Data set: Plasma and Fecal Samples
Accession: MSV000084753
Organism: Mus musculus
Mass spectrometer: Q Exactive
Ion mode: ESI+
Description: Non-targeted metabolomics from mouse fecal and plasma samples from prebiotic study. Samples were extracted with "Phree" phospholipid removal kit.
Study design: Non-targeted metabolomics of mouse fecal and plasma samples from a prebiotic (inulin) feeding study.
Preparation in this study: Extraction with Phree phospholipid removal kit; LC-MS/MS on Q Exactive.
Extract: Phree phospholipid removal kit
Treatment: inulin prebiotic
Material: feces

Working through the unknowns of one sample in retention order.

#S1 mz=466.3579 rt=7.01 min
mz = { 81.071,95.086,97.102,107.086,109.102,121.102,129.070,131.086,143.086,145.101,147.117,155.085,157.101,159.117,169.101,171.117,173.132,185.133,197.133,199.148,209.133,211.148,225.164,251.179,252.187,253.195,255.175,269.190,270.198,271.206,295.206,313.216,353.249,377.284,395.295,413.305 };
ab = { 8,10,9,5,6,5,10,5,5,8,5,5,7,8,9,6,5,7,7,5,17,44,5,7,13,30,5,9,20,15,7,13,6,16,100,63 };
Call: Small ions: 173.132 C13H17+, 171.117 C13H15+, 169.101 C13H13+, 159.117 C12H15+, 157.101 C12H13+, 155.085 C12H11+, 147.117 C11H15+, 145.101 C11H13+, 143.086 C11H11+, 129.070 C10H9+, 121.102 C9H13+, 109.102 C8H13+, 107.086 C8H11+, 97.102 C7H13+, 95.086 C7H11+, 81.071 C6H9+.

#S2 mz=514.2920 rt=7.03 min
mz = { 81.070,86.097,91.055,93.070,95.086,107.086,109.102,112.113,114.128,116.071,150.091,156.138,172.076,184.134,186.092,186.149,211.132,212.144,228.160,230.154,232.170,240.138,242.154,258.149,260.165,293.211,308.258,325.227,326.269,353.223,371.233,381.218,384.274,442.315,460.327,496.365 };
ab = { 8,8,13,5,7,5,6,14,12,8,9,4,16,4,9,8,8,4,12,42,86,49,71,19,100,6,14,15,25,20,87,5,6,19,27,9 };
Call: Small ions: 116.071 C5H10NO2+, 114.128 C7H16N+, 112.113 C7H14N+, 109.102 C8H13+, 107.086 C8H11+, 95.086 C7H11+, 91.055 C7H7+, 86.097 C5H12N+, 81.070 C6H9+. Ranked ion formulas (unconfirmed): C24H46NNaO7P+ (score 0.28, explains 97%); C28H40N3O6+ (score 0.23, explains 88%).

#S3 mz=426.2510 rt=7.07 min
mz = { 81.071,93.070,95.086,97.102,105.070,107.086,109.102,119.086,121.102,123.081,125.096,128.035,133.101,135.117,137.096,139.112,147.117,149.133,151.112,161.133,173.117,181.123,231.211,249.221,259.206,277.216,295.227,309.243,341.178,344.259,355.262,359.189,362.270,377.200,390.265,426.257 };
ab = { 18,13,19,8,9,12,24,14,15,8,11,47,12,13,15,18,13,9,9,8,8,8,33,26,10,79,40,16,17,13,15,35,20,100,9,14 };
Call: Tentative composition C19H40NO7S+. A better scan would help confirm this. Estimated probability 0.79.
Peak assignments: 81.071 C6H9+; 93.070 C7H9+; 95.086 C7H11+; 97.102 C7H13+; 105.070 C8H9+; 107.086 C8H11+; 109.102 C8H13+; 119.086 C9H11+; 121.102 C9H13+; 123.081 C8H11O+; 125.096 C8H13O+; 133.101 C10H13+; 135.117 C10H15+; 137.096 C9H13O+; 139.112 C9H15O+; 147.117 C11H15+; 149.133 C11H17+; 151.112 C10H15O+; 161.133 C12H17+; 173.117 C9H17O3+; 181.123 C11H17O2+; 231.211 C17H27+ (C2H13NO7S lost); 249.221 C17H29O+ (C2H11NO6S lost); 259.206 C18H27O+ (CH13NO6S lost); 277.216 C18H29O2+ (CH11NO5S lost); 295.227 C18H31O3+ (CH9NO4S lost); 341.178 C18H29O4S+ (CH11NO3 lost); 359.189 C18H31O5S+ (CH9NO2 lost); 377.200 C18H33O6S+ (CH7NO lost); 426.257 precursor

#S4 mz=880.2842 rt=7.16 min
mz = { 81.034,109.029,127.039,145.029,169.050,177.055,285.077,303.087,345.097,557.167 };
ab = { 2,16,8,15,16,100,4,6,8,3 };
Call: [M+NH4]+ of C40H46O21; a weak lead is COc1cc(C=CC(=O)OCC2OC(COC(C)=O)(OC3OC(COC(C)=O)C(O)C(OC(C)=O)C3OC(C)=O)C(OC(=O)C=Cc3ccc(O)c(OC)c3)C2O)ccc1O or something close to it. Class: Carboxylic acids and derivatives. Estimated probability 0.53.
Peak assignments: 109.029 C6H5O2+; 127.039 C6H7O3+; 145.029 C9H5O2+; 169.050 C8H9O4+; 177.055 C10H9O3+; 303.087 C16H15O6+; 345.097 C18H17O7+
Candidates for C40H46O21 [M+NH4]+, with the chance of each: COc1cc(C=CC(=O)OCC2OC(COC(C)=O)(OC3OC(COC(C)=O)C(OC(C)=O)C(O)C3OC(C)=O)C(OC(=O)C=Cc3ccc(O)c(OC)c3)C2O)ccc1O: 0.30; COc1cc(C=CC(=O)OCC2OC(COC(C)=O)(OC3OC(COC(C)=O)C(O)C(OC(C)=O)C3OC(C)=O)C(OC(=O)C=Cc3ccc(O)c(OC)c3)C2O)ccc1O: 0.19; COc1cc(C=CC(=O)OCC2OC(COC(C)=O)(OC3OC(COC(C)=O)C(OC(C)=O)C(OC(C)=O)C3O)C(OC(=O)C=Cc3ccc(O)c(OC)c3)C2O)ccc1O: 0.09; none of these: 0.42

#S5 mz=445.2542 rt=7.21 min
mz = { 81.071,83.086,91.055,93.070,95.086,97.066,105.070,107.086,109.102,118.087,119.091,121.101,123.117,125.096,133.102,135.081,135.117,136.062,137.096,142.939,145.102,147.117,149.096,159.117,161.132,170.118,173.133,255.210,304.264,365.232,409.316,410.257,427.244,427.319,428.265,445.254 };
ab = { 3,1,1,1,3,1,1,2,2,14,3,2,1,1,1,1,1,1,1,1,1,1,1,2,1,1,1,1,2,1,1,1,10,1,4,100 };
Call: Mass differences fit H2O to 427.244. Ranked ion formulas (unconfirmed): C21H37N2O8+ (score 0.74, explains 77%). The first would be C21H36N2O8 as [M+H]+. Under C21H37N2O8+: fragments: 427.244 C21H35N2O7+, 304.264 C20H34NO+, 255.210 C19H27+, 173.133 C13H17+, 170.118 C9H16NO2+, 161.132 C12H17+, 159.117 C12H15+, 149.096 C10H13O+, 147.117 C11H15+, 145.102 C11H13+, 137.096 C9H13O+, 135.117 C10H15+, 135.081 C9H11O+, 133.102 C10H13+, 125.096 C8H13O+, 123.117 C9H15+, 121.101 C9H13+, 118.087 C5H12NO2+, 109.102 C8H13+, 107.086 C8H11+, 105.070 C8H9+, 97.066 C6H9O+, 95.086 C7H11+, 93.070 C7H9+, 91.055 C7H7+, 83.086 C6H11+, 81.071 C6H9+.

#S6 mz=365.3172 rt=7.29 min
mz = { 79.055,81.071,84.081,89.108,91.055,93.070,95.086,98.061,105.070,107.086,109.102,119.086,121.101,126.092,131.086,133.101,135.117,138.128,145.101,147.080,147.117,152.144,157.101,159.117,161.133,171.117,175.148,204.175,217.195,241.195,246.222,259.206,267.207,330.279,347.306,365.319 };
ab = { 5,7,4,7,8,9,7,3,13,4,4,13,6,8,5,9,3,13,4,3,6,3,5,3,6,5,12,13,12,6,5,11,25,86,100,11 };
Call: A weak lead: FA 18:3;O amide of putrescine, C22H40N2O2, [M+H]+. Estimated probability 0.69.
Peak assignments: 79.055 C6H7+; 81.071 C6H9+; 89.108 C4H13N2+; 91.055 C7H7+; 93.070 C7H9+; 95.086 C7H11+; 105.070 C8H9+; 107.086 C8H11+; 119.086 C9H11+; 121.101 C9H13+; 126.092 C7H12NO+; 131.086 C10H11+; 133.101 C10H13+; 138.128 C9H16N+; 145.101 C11H13+; 147.117 C11H15+; 157.101 C12H13+; 161.133 C12H17+; 171.117 C13H15+ (C9H26N2O2 lost); 175.148 C13H19+ (C9H22N2O2 lost); 204.175 C14H22N+ (C8H19NO2 lost); 217.195 C16H25+ (C6H16N2O2 lost); 246.222 C17H28N+ (C5H13NO2 lost); 267.207 C15H27N2O2+ (C7H14 lost); 330.279 C22H36NO+ (H2O + NH3 lost); 347.306 C22H39N2O+ (H2O lost); 365.319 precursor

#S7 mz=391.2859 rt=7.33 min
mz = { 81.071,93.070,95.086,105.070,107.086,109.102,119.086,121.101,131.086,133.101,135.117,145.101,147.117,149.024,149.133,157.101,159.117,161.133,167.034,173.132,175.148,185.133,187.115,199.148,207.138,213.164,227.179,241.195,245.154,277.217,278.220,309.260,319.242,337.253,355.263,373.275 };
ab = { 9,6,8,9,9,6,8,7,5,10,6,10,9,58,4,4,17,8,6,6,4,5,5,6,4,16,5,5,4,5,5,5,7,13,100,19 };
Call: [M+H]+ of C24H38O4; probably 12-Ketolithocholic acid, CC(CCC(=O)O)C1CCC2C3CCC4CC(O)CCC4(C)C3CC(=O)C12C or a near isomer. Class: Steroids and steroid derivatives. Estimated probability 0.75.
Peak assignments: 81.071 C6H9+; 93.070 C7H9+; 95.086 C7H11+; 105.070 C8H9+; 107.086 C8H11+; 109.102 C8H13+; 119.086 C9H11+; 121.101 C9H13+; 131.086 C10H11+; 133.101 C10H13+; 135.117 C10H15+; 145.101 C11H13+; 147.117 C11H15+; 149.024 C8H5O3+; 159.117 C12H15+; 161.133 C12H17+; 167.034 C8H7O4+; 173.132 C13H17+; 175.148 C13H19+; 185.133 C14H17+; 199.148 C15H19+ (C9H20O4 lost); 213.164 C16H21+ (C8H18O4 lost); 227.179 C17H23+ (C7H16O4 lost); 241.195 C18H25+ (C6H14O4 lost); 245.154 C16H21O2+ (C8H18O2 lost); 277.217 C18H29O2+ (C6H10O2 lost); 309.260 C23H33+ (CH6O4 lost); 319.242 C24H31+ (H8O4 lost); 337.253 C24H33O+ (3 H2O lost); 355.263 C24H35O2+ (2 H2O lost); 373.275 C24H37O3+ (H2O lost)
Candidates for C24H38O4 [M+H]+, with the chance of each: 12-Ketolithocholic acid, CC(CCC(=O)O)C1CCC2C3CCC4CC(O)CCC4(C)C3CC(=O)C12C: 0.19; 3beta-Hydroxy-11-oxo-5beta-cholan-24-oic Acid, CC(CCC(=O)O)C1CCC2C3CCC4CC(O)CCC4(C)C3C(=O)CC12C: 0.12; 3alpha,7beta-Dihydroxy-5beta-chol-22-en-24-oic Acid, CC(C=CC(=O)O)C1CCC2C3C(O)CC4CC(O)CCC4(C)C3CCC12C: 0.06; 7beta-Hydroxy-12-oxo-5beta-cholan-24-oic Acid, CC(CCC(=O)O)C1CCC2C3C(O)CC4CCCCC4(C)C3CC(=O)C12C: 0.05; none of these: 0.58

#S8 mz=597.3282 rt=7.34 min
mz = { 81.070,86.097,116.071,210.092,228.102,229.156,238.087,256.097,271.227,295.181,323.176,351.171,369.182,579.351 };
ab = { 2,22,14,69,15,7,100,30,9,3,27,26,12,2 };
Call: Small ions: 116.071 C5H10NO2+, 86.097 C5H12N+. Commonly read as 86.097 (leucine or isoleucine immonium), though other structures fit.

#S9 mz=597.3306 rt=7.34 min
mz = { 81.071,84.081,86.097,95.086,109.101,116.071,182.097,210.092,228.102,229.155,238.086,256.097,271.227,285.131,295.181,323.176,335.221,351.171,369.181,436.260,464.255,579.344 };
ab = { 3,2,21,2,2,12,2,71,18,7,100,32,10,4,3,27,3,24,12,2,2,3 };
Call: Small ions: 116.071 C5H10NO2+, 86.097 C5H12N+. Commonly read as 86.097 (leucine or isoleucine immonium), though other structures fit.

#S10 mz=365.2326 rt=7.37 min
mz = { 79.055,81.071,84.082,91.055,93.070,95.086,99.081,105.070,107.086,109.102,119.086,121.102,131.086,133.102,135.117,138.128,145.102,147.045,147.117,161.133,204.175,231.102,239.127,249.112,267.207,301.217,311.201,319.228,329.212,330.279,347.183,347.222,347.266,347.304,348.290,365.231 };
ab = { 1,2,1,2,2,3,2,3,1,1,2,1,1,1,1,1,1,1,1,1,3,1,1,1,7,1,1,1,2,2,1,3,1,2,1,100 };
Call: Mass differences fit H2O to 347.222, 2 H2O to 329.212, CH2O2 to 319.228, 3 H2O to 311.201. Small ions: 161.133 C12H17+, 147.117 C11H15+, 145.102 C11H13+, 138.128 C9H16N+, 135.117 C10H15+, 133.102 C10H13+, 131.086 C10H11+, 121.102 C9H13+, 119.086 C9H11+, 109.102 C8H13+, 107.086 C8H11+, 105.070 C8H9+, 99.081 C6H11O+, 95.086 C7H11+, 93.070 C7H9+, 91.055 C7H7+, 84.082 C5H10N+, 81.071 C6H9+, 79.055 C6H7+. Commonly read as 91.055 (benzyl or tropylium), 84.082 (lysine or pipecolate immonium), though other structures fit.

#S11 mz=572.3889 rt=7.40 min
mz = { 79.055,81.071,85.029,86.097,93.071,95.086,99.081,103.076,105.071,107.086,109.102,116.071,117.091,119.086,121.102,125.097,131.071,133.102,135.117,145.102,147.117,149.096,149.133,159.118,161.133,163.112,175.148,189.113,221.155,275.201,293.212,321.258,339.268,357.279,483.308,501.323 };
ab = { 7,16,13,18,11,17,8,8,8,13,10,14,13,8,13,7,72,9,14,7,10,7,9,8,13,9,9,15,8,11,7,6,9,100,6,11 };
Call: Small ions: 161.133 C12H17+, 159.118 C12H15+, 149.133 C11H17+, 147.117 C11H15+, 145.102 C11H13+, 135.117 C10H15+, 133.102 C10H13+, 131.071 C6H11O3+, 125.097 C8H13O+, 121.102 C9H13+, 119.086 C9H11+, 117.091 C6H13O2+, 116.071 C5H10NO2+, 109.102 C8H13+, 107.086 C8H11+, 105.071 C8H9+, 103.076 C5H11O2+, 99.081 C6H11O+, 95.086 C7H11+, 93.071 C7H9+, 86.097 C5H12N+, 85.029 C4H5O2+, 81.071 C6H9+, 79.055 C6H7+. Commonly read as 86.097 (leucine or isoleucine immonium), though other structures fit.

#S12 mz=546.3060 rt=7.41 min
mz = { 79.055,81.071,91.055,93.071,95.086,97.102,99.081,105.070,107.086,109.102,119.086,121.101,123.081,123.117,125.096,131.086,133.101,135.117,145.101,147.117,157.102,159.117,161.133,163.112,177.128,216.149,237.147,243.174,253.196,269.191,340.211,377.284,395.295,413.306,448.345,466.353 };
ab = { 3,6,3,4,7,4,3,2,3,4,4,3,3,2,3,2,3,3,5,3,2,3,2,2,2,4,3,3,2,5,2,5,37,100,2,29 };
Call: The ion is C27H48NO8S+.

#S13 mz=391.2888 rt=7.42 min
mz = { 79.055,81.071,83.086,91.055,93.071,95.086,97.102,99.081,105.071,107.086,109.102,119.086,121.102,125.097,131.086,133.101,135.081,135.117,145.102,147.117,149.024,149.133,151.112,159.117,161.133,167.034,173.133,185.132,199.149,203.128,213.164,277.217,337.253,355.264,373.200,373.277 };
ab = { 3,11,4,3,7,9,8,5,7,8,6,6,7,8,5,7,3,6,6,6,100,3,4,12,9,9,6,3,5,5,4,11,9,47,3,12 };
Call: Small ions: 173.133 C13H17+, 161.133 C12H17+, 159.117 C12H15+, 147.117 C11H15+, 145.102 C11H13+, 135.117 C10H15+, 133.101 C10H13+, 125.097 C8H13O+, 121.102 C9H13+, 119.086 C9H11+, 109.102 C8H13+, 107.086 C8H11+, 105.071 C8H9+, 99.081 C6H11O+, 97.102 C7H13+, 95.086 C7H11+, 93.071 C7H9+, 81.071 C6H9+.

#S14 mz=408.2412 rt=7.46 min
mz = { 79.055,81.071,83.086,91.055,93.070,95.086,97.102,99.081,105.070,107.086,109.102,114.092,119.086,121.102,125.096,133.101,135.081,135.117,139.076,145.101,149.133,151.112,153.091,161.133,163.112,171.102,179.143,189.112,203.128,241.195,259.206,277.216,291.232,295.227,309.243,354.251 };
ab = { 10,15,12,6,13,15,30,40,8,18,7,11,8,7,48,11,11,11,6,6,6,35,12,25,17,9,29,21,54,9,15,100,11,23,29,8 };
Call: Ranked ion formulas (unconfirmed): C19H38NO6S+ (score 0.78, explains 97%). Under C19H38NO6S+: assigned ions: 309.243 C19H33O3+, 295.227 C18H31O3+, 277.216 C18H29O2+, 259.206 C18H27O+, 241.195 C18H25+, 203.128 C10H19O4+, 189.112 C9H17O4+, 179.143 C12H19O+, 171.102 C9H15O3+, 163.112 C11H15O+, 161.133 C12H17+, 153.091 C9H13O2+, 151.112 C10H15O+, 149.133 C11H17+, 145.101 C11H13+, 139.076 C8H11O2+, 135.117 C10H15+, 135.081 C9H11O+, 133.101 C10H13+, 125.096 C8H13O+, 121.102 C9H13+, 119.086 C9H11+, 114.092 C6H12NO+, 109.102 C8H13+, 107.086 C8H11+, 105.070 C8H9+, 99.081 C6H11O+, 97.102 C7H13+, 95.086 C7H11+, 93.070 C7H9+, 91.055 C7H7+, 83.086 C6H11+, 81.071 C6H9+, 79.055 C6H7+.

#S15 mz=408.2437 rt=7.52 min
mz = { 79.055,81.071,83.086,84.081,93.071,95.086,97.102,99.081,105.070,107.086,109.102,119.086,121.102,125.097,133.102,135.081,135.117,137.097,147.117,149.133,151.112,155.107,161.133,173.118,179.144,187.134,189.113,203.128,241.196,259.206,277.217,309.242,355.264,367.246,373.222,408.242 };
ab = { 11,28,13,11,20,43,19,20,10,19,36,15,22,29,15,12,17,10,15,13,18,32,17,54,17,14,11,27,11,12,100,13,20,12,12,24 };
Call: Tentative composition C19H38NO6S+. A better scan would help confirm this. Estimated probability 0.71.
Peak assignments: 79.055 C6H7+; 81.071 C6H9+; 83.086 C6H11+; 93.071 C7H9+; 95.086 C7H11+; 97.102 C7H13+; 99.081 C6H11O+; 105.070 C8H9+; 107.086 C8H11+; 109.102 C8H13+; 119.086 C9H11+; 121.102 C9H13+; 125.097 C8H13O+; 133.102 C10H13+; 135.081 C9H11O+; 135.117 C10H15+; 137.097 C9H13O+; 147.117 C11H15+; 149.133 C11H17+; 151.112 C10H15O+; 155.107 C9H15O2+; 161.133 C12H17+; 173.118 C9H17O3+; 179.144 C12H19O+; 187.134 C10H19O3+; 189.113 C9H17O4+; 203.128 C10H19O4+; 241.196 C18H25+ (CH13NO6S lost); 259.206 C18H27O+ (CH11NO5S lost); 277.217 C18H29O2+ (CH9NO4S lost); 309.242 C19H33O3+ (H5NO3S lost); 408.242 precursor

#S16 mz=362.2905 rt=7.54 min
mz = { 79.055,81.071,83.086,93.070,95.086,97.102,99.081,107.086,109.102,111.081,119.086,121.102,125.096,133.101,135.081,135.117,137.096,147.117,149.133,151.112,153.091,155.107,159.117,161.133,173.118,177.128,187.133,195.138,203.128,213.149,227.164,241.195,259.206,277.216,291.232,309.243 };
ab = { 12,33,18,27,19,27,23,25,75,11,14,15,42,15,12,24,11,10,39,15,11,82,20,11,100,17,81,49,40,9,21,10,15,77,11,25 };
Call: C19H40NO5+; most likely C19H36O5 as [M+NH4]+. No structure assigned. Class: Fatty Acyls. Estimated probability 0.96.
Peak assignments: 79.055 C6H7+; 81.071 C6H9+; 83.086 C6H11+; 93.070 C7H9+; 95.086 C7H11+; 97.102 C7H13+; 99.081 C6H11O+; 107.086 C8H11+; 109.102 C8H13+; 111.081 C7H11O+; 119.086 C9H11+; 121.102 C9H13+; 125.096 C8H13O+; 133.101 C10H13+; 135.081 C9H11O+; 135.117 C10H15+; 137.096 C9H13O+; 147.117 C11H15+; 149.133 C11H17+; 151.112 C10H15O+; 153.091 C9H13O2+; 155.107 C9H15O2+; 159.117 C12H15+; 161.133 C12H17+; 173.118 C9H17O3+ (C10H23NO2 lost); 177.128 C12H17O+ (C7H23NO4 lost); 187.133 C10H19O3+ (C9H21NO2 lost); 195.138 C12H19O2+ (C7H21NO3 lost); 203.128 C10H19O4+ (C9H21NO lost); 259.206 C18H27O+ (CH13NO4 lost); 277.216 C18H29O2+ (CH11NO3 lost); 291.232 C19H31O2+ (H9NO3 lost); 309.243 C19H33O3+ (2 H2O + NH3 lost)
